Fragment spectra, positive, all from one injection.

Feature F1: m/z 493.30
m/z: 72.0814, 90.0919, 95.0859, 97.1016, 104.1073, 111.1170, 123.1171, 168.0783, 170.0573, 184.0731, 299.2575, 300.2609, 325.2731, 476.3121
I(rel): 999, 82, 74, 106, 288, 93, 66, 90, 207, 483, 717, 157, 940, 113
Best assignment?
By mass alone: 123.1171 C9H15+, 111.1170 C8H15+, 104.1073 C5H14NO+, 97.1016 C7H13+, 95.0859 C7H11+, 90.0919 C4H12NO+, 72.0814 C4H10N+. Often a marker: 104.1073 (choline); isomers are possible. Retention time: 998 s.

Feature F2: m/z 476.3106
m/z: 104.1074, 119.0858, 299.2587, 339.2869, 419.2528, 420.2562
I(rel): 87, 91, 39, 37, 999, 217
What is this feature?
By mass alone: 119.0858 C9H11+, 104.1074 C5H14NO+. Retention time: 999 s.

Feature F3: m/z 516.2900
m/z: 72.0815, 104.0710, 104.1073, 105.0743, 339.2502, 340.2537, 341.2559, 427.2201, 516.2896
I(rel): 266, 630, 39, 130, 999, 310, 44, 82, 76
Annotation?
By mass alone: 104.0710 C4H10NO2+, 72.0815 C4H10N+. Retention time: 999 s.

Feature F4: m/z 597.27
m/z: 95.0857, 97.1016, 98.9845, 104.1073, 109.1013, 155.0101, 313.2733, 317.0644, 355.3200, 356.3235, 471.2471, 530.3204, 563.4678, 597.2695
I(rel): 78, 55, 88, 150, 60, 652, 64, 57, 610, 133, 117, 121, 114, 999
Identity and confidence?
By mass alone: 109.1013 C8H13+, 104.1073 C5H14NO+, 97.1016 C7H13+, 95.0857 C7H11+. Often a marker: 104.1073 (choline); isomers are possible. Retention time: 1000 s.

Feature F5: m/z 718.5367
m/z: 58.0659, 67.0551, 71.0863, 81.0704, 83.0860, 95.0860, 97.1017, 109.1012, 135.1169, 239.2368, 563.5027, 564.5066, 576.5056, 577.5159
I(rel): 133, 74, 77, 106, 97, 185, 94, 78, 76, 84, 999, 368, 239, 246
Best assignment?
By mass alone: 135.1169 C10H15+, 109.1012 C8H13+, 97.1017 C7H13+, 95.0860 C7H11+, 83.0860 C6H11+, 81.0704 C6H9+, 71.0863 C5H11+, 67.0551 C5H7+, 58.0659 C3H8N+. Retention time: 1005 s.

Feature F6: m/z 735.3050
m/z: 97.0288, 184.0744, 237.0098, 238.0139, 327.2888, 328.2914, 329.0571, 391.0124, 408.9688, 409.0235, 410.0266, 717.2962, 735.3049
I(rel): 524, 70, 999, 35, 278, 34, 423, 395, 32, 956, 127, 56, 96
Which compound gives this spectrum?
By mass alone: 97.0288 C5H5O2+. Retention time: 1005 s.

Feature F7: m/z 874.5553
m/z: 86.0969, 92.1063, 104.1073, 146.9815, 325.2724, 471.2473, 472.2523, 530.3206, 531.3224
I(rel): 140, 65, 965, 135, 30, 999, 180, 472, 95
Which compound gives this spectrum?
By mass alone: 104.1073 C5H14NO+, 86.0969 C5H12N+. Often a marker: 104.1073 (choline); isomers are possible. Retention time: 1007 s.

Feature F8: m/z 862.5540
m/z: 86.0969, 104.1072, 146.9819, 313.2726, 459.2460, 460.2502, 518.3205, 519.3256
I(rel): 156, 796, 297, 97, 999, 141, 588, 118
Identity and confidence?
By mass alone: 104.1072 C5H14NO+, 86.0969 C5H12N+. Often a marker: 104.1072 (choline); isomers are possible. Retention time: 1007 s.

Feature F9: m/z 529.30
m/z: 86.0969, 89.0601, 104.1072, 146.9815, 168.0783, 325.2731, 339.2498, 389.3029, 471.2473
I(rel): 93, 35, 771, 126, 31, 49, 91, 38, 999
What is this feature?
By mass alone: 104.1072 C5H14NO+, 86.0969 C5H12N+. Often a marker: 104.1072 (choline); isomers are possible. Retention time: 1007 s.

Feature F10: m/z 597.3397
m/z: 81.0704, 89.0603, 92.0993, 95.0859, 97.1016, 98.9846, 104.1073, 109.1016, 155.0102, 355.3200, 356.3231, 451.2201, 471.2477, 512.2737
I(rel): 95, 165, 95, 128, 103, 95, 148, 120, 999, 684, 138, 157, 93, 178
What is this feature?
By mass alone: 109.1016 C8H13+, 104.1073 C5H14NO+, 97.1016 C7H13+, 95.0859 C7H11+, 89.0603 C4H9O2+, 81.0704 C6H9+. Often a marker: 89.0603 (polyethylene glycol unit); isomers are possible. Retention time: 1008 s.

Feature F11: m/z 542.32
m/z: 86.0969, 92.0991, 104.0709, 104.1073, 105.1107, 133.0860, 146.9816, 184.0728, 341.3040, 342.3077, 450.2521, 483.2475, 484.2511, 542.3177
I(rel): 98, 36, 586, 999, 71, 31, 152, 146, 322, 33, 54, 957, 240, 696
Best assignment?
By mass alone: 104.1073 C5H14NO+, 104.0709 C4H10NO2+, 86.0969 C5H12N+. Often a marker: 104.1073 (choline); isomers are possible. Retention time: 1010 s.

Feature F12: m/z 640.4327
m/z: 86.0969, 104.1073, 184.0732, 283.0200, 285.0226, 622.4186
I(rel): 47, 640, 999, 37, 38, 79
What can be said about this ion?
By mass alone: 104.1073 C5H14NO+. Often a marker: 104.1073 (choline); isomers are possible. Retention time: 1011 s.

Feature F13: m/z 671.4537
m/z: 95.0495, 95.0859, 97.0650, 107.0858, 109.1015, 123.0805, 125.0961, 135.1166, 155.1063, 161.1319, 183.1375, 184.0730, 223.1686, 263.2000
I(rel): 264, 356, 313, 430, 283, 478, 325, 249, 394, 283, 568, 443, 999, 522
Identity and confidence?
By mass alone: 125.0961 C8H13O+, 123.0805 C8H11O+, 109.1015 C8H13+, 107.0858 C8H11+, 97.0650 C6H9O+, 95.0859 C7H11+, 95.0495 C6H7O+. Retention time: 1013 s.

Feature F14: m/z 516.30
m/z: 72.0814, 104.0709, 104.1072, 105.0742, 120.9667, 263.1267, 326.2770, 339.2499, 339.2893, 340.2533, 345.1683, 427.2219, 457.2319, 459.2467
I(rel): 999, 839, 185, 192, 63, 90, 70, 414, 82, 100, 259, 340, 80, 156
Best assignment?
By mass alone: 104.1072 C5H14NO+, 104.0709 C4H10NO2+, 72.0814 C4H10N+. Often a marker: 104.1072 (choline); isomers are possible. Retention time: 1013 s.

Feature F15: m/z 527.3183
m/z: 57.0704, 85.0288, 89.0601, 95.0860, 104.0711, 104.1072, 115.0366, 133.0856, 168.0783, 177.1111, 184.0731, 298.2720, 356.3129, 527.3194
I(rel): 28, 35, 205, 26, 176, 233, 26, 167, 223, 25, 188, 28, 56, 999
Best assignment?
By mass alone: 104.1072 C5H14NO+, 104.0711 C4H10NO2+, 95.0860 C7H11+, 89.0601 C4H9O2+, 85.0288 C4H5O2+, 57.0704 C4H9+. Often a marker: 104.1072 (choline), 89.0601 (polyethylene glycol unit); isomers are possible. Retention time: 1013 s.

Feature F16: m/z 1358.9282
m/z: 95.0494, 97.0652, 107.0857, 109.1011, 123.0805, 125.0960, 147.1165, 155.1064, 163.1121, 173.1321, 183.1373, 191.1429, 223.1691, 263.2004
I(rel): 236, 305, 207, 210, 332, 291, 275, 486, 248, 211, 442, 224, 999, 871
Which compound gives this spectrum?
By mass alone: 163.1121 C11H15O+, 123.0805 C8H11O+, 109.1011 C8H13+, 107.0857 C8H11+, 97.0652 C6H9O+, 95.0494 C6H7O+. Retention time: 1014 s.

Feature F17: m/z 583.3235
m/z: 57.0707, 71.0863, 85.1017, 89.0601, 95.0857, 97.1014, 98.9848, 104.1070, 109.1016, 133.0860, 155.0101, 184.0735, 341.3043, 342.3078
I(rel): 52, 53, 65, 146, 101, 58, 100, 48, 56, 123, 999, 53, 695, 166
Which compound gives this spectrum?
By mass alone: 109.1016 C8H13+, 97.1014 C7H13+, 95.0857 C7H11+, 89.0601 C4H9O2+, 85.1017 C6H13+, 71.0863 C5H11+, 57.0707 C4H9+. Retention time: 1015 s.

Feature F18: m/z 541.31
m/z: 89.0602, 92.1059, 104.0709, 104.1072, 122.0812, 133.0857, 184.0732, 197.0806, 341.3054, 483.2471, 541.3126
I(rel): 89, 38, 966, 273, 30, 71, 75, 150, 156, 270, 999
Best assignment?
By mass alone: 104.1072 C5H14NO+, 104.0709 C4H10NO2+, 89.0602 C4H9O2+. Often a marker: 104.1072 (choline); isomers are possible. Retention time: 1015 s.

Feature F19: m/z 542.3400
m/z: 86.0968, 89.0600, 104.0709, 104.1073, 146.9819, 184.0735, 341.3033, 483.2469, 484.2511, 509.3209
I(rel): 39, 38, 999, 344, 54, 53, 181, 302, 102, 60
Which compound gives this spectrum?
By mass alone: 104.1073 C5H14NO+, 104.0709 C4H10NO2+. Often a marker: 104.1073 (choline); isomers are possible. Retention time: 1015 s.

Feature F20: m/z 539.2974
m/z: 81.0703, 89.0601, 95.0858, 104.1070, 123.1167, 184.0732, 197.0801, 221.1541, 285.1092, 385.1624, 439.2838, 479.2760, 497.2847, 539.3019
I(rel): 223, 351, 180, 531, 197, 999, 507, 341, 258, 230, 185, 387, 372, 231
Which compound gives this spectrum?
By mass alone: 123.1167 C9H15+, 104.1070 C5H14NO+, 95.0858 C7H11+, 89.0601 C4H9O2+, 81.0703 C6H9+. Often a marker: 104.1070 (choline), 89.0601 (polyethylene glycol unit); isomers are possible. Retention time: 1017 s.

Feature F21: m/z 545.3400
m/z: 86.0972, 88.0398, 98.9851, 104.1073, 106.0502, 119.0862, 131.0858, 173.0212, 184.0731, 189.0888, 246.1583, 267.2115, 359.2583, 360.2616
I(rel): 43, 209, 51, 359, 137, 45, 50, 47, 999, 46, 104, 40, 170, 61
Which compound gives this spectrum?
A weak lead: LPC 20:4, C28H50NO7P, [M+H]+. The selected precursor is its M+1 isotope peak. Retention time: 1018 s.

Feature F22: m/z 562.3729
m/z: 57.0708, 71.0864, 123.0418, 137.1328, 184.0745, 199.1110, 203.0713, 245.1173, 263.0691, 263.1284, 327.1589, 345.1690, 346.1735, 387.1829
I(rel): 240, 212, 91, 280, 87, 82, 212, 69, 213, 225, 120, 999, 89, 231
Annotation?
By mass alone: 137.1328 C10H17+, 71.0864 C5H11+. Retention time: 1018 s.

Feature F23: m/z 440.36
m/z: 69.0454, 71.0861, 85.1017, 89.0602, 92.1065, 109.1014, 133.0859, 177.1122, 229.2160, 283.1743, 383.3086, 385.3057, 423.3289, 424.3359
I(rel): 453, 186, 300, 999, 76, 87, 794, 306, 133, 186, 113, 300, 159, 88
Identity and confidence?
By mass alone: 109.1014 C8H13+, 89.0602 C4H9O2+, 85.1017 C6H13+, 71.0861 C5H11+, 69.0454 C3H5N2+. Often a marker: 89.0602 (polyethylene glycol unit); isomers are possible. Retention time: 1019 s.

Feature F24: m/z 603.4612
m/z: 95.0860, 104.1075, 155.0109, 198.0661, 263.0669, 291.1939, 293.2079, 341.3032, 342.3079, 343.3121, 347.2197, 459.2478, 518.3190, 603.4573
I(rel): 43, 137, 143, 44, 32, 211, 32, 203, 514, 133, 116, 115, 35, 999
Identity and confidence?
By mass alone: 104.1075 C5H14NO+, 95.0860 C7H11+. Often a marker: 104.1075 (choline); isomers are possible. Retention time: 1019 s.

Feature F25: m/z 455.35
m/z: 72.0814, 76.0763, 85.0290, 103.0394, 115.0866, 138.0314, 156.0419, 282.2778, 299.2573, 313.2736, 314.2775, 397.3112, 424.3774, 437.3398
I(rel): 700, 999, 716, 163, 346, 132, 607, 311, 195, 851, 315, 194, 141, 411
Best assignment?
By mass alone: 115.0866 C5H11N2O+, 103.0394 C4H7O3+, 85.0290 C4H5O2+, 76.0763 C3H10NO+, 72.0814 C4H10N+. Retention time: 1023 s.

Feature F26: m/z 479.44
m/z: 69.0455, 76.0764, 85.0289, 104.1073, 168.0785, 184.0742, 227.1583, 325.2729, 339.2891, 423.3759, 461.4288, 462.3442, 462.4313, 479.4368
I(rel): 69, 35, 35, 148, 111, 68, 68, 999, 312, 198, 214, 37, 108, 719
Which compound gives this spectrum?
By mass alone: 104.1073 C5H14NO+, 69.0455 C3H5N2+. Retention time: 1027 s.

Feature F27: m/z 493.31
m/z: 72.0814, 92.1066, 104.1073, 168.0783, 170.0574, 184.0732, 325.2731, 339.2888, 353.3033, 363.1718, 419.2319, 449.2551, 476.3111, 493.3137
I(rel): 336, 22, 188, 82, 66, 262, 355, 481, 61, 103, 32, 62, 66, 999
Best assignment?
By mass alone: 104.1073 C5H14NO+, 72.0814 C4H10N+. Often a marker: 104.1073 (choline); isomers are possible. Retention time: 1029 s.

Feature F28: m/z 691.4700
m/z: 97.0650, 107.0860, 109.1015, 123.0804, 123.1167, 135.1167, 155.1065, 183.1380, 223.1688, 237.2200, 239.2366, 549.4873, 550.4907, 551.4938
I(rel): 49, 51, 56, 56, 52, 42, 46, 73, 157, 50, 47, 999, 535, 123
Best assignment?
By mass alone: 123.1167 C9H15+, 109.1015 C8H13+, 107.0860 C8H11+. Retention time: 1030 s.

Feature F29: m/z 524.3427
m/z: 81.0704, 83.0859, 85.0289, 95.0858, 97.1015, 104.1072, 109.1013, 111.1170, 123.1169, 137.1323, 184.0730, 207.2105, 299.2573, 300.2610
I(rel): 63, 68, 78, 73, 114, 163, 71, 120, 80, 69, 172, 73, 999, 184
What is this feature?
By mass alone: 137.1323 C10H17+, 123.1169 C9H15+, 111.1170 C8H15+, 109.1013 C8H13+, 104.1072 C5H14NO+, 97.1015 C7H13+, 95.0858 C7H11+, 85.0289 C4H5O2+, 83.0859 C6H11+, 81.0704 C6H9+. Often a marker: 104.1072 (choline); isomers are possible. Retention time: 1030 s.

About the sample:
Organism or sample type: Theonella swinhoei
Mass spectrometer: Q Exactive
Preparation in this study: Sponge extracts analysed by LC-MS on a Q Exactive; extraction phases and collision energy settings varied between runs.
Study: Theonella swinhoei (white chemotype)
